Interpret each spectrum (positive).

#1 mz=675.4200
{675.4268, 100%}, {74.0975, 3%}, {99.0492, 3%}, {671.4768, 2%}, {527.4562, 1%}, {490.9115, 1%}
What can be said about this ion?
Tentative composition C40H60NaO7+. This scan alone may not settle the call. RT = 3.3 min

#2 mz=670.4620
{105.0691, 100%} C8H9+, {333.1631, 26%} C26H21+, {87.0446, 17%} C4H7O2+, {85.0248, 12%}, {111.1187, 12%}, {617.3907, 11%}, {83.0849, 11%} C6H11+, {129.0567, 11%}, {69.0686, 10%} C5H9+, {77.0396, 10%} C6H5+, {391.2075, 8%} C22H31O6+, {106.0704, 8%}, {90.0623, 7%}, {73.0244, 7%}, {55.0550, 7%} C4H7+, {81.0297, 7%}, {266.1783, 6%}, {212.1337, 5%}, {69.0347, 5%} C4H5O+, {259.1736, 5%}, {81.0672, 5%}, {641.3846, 5%}, {331.1500, 4%}, {137.1268, 4%}, {556.5751, 4%}, {394.2365, 3%}, {130.0611, 3%}, {79.0558, 3%}, {83.0470, 3%}, {389.1992, 2%}, {488.2716, 2%}, {121.0443, 2%}
Which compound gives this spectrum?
Likely formula C40H60O7 ([M+NH4]+, ion C40H64NO7+). This scan alone may not settle the call. Confidence 0.71. RT = 3.3 min.
Structure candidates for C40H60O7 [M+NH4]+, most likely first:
CCCCCCCCCCCCCCCCCC(=O)OCC(O)C1OC(c2ccc(C)cc2)OC2COC(c3ccc(C)cc3)OC21, p=0.35
other, p=0.65

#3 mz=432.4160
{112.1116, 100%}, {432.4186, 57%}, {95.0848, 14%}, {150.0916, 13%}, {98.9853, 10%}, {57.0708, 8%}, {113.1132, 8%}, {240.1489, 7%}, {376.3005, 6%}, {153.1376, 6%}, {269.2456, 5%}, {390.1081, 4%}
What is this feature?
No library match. Ranked ion formulas (unconfirmed): C29H54NO+ (53% of fragment height). The first would be C29H53NO as [M+H]+. Assuming C29H54NO+: fragment formulas: 150.0916 C9H12NO+, 112.1116 C7H14N+, 95.0848 C7H11+, 57.0708 C4H9+. RT = 3.3 min

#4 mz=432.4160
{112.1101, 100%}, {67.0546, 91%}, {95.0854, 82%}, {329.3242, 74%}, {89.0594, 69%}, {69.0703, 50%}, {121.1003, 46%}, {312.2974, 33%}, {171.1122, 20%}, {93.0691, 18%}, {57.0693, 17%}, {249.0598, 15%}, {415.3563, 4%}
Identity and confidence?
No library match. Ranked ion formulas (unconfirmed): C29H54NO+ (61% of fragment height). By mass alone: 112.1101 C7H14N+, 95.0854 C7H11+, 89.0594 C4H9O2+, 69.0703 C5H9+, 67.0546 C5H7+, 57.0693 C4H9+. Often a marker: 89.0594 (polyethylene glycol unit); isomers are possible. RT = 3.3 min

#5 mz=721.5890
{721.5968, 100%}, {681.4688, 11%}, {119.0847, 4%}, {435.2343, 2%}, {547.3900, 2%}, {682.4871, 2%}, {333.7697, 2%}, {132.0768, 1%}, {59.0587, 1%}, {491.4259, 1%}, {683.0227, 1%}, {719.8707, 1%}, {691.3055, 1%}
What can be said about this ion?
Tentative composition C51H77O2+. This scan alone may not settle the call. RT = 3.3 min

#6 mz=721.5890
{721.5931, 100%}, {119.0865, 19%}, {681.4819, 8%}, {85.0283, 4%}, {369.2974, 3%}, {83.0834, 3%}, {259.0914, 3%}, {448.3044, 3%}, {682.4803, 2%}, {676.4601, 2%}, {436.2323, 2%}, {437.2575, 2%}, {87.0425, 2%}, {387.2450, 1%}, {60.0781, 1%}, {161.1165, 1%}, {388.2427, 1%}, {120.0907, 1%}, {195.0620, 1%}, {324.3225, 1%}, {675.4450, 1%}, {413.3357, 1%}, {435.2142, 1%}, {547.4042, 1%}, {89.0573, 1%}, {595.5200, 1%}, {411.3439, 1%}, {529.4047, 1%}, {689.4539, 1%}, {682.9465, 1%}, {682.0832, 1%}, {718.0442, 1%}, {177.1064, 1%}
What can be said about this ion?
Tentative composition C51H77O2+. This scan alone may not settle the call. RT = 3.3 min

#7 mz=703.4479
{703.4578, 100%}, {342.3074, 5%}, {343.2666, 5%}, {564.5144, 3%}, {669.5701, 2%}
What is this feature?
Tentative composition C42H64NaO7+. This scan alone may not settle the call. RT = 3.4 min

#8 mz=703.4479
{703.4529, 100%} C42H64NaO7+ precursor, {663.4556, 6%}, {686.4967, 5%}, {563.5086, 4%}, {500.4577, 3%}, {401.2911, 3%} C22H41O6+, {73.0681, 3%}, {555.3932, 3%}, {551.3290, 2%} C32H48NaO6+
What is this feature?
Likely formula C42H64O7 ([M+Na]+, ion C42H64NaO7+). This scan alone may not settle the call. Confidence 0.75. RT = 3.4 min.
Structure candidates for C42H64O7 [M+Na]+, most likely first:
CCCCCCCCCCCCCCCCCC(=O)OCC(O)C1OC(c2ccc(C)c(C)c2)OC2COC(c3ccc(C)c(C)c3)OC21, p=0.35
other, p=0.65

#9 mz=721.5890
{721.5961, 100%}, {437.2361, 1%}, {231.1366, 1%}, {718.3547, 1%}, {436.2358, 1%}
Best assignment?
Tentative composition C51H77O2+. This scan alone may not settle the call. RT = 3.4 min

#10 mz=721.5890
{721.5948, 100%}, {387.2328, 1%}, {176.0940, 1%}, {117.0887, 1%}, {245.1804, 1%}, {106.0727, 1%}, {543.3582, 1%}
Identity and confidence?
Tentative composition C51H77O2+. This scan alone may not settle the call. RT = 3.4 min

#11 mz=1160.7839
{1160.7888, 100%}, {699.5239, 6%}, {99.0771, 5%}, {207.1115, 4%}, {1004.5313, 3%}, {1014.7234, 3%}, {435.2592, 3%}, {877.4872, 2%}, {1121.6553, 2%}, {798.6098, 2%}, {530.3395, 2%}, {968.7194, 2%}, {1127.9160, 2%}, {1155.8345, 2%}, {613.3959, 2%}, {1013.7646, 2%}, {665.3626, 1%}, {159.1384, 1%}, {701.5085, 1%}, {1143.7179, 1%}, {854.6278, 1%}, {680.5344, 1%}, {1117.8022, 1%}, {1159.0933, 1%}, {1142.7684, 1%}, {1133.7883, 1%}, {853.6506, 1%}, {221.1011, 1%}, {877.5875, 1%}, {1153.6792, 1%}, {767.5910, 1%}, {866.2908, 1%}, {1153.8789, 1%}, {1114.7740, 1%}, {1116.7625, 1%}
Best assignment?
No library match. Formula: undetermined. Mass differences fit H2O to 1142.7684, CH2O2 to 1114.7740, C6H10O4 to 1014.7234. RT = 3.4 min

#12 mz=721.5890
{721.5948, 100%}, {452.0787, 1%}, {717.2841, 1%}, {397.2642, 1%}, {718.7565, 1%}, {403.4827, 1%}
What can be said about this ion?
Tentative composition C51H77O2+. This scan alone may not settle the call. RT = 3.4 min

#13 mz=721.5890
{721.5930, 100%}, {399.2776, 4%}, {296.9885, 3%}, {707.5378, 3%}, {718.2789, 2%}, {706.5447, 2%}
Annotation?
Tentative composition C51H77O2+. This scan alone may not settle the call. RT = 3.4 min

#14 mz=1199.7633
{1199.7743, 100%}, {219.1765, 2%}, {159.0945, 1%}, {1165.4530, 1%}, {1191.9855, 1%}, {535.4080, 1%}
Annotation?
Tentative composition C73H108NaO12+. RT = 3.4 min

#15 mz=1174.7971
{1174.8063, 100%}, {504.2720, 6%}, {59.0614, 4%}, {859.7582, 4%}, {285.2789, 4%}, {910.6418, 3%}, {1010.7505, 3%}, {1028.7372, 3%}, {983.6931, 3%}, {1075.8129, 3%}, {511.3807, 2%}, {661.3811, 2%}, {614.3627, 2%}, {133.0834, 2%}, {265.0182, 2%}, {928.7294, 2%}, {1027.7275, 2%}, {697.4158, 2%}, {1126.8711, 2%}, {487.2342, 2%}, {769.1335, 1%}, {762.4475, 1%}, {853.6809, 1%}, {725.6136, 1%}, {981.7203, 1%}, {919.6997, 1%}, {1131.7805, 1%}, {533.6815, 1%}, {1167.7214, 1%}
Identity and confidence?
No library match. Formula: undetermined. Mass differences fit C6H10O4 to 1028.7372. By mass alone: 59.0614 C2H7N2+. RT = 3.5 min

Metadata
Organism: Antarctic bacteria
Instrument: Agilent QTOF
Dataset: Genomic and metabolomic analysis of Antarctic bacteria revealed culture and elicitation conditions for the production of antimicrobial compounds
Tags: Metabolome, Antarctic, Bacteria
